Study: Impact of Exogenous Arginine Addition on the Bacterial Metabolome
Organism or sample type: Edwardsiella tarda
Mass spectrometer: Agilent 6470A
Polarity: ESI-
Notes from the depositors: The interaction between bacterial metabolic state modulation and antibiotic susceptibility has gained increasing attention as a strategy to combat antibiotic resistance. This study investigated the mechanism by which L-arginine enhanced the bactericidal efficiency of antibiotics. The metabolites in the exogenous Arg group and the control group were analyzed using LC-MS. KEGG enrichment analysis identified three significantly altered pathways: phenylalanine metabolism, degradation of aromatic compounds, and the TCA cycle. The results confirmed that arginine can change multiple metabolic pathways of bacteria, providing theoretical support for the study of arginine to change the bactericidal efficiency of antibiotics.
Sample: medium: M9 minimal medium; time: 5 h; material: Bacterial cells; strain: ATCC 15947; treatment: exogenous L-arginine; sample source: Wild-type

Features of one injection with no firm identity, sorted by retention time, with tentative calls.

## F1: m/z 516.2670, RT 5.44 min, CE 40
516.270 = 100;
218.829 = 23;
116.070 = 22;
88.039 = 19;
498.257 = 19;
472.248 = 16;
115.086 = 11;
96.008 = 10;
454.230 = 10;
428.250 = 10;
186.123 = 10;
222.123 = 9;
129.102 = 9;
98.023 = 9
Precursor loses H2O to 498.257.

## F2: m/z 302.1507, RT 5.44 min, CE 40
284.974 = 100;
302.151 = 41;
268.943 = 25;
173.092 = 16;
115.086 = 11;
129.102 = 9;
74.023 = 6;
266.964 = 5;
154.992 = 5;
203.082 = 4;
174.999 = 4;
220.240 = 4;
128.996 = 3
The ion is C16H20N3O3-. Some main peaks are unassigned, so the spectrum may be mixed.

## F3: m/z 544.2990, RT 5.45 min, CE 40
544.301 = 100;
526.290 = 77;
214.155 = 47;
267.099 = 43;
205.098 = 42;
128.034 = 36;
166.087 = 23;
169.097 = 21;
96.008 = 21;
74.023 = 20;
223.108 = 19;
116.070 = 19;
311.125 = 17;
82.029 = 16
Precursor loses H2O to 526.290. Tentative formulas, best first: C29H42N3O7- (score 0.13, explains 96%).

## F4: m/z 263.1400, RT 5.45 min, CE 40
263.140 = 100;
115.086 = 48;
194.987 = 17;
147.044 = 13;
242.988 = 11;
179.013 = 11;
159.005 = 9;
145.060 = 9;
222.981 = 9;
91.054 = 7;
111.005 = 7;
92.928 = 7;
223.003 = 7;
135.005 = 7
Likely Valylphenylalanine, CC(C)C(N)C(=O)NC(Cc1ccccc1)C(=O)O or a close isomer (C14H20N2O3, [M-H]-). The spectrum may be mixed.

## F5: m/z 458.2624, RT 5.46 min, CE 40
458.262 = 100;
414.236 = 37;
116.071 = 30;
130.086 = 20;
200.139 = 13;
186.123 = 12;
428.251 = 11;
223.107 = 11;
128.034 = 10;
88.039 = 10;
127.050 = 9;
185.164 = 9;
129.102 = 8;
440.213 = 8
Precursor loses CH2O to 428.251.

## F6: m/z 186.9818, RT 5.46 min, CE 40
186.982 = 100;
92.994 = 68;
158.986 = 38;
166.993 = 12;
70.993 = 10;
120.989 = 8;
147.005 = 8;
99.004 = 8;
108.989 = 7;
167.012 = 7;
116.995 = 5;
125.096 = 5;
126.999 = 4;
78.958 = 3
Precursor loses CO to 158.986. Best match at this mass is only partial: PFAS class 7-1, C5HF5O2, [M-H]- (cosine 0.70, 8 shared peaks).

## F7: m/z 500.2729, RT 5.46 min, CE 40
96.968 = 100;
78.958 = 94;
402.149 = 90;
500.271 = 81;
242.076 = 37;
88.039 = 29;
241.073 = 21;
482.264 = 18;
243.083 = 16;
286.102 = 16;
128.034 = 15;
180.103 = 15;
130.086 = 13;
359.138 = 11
Unassigned. The spectrum may be mixed.

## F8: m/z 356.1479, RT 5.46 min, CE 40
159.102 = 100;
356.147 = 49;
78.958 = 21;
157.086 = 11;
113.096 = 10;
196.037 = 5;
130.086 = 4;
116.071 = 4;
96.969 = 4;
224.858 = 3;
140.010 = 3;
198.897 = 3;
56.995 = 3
Tentative formulas, best first: C13H27NO8P- (score 0.36, explains 80%).
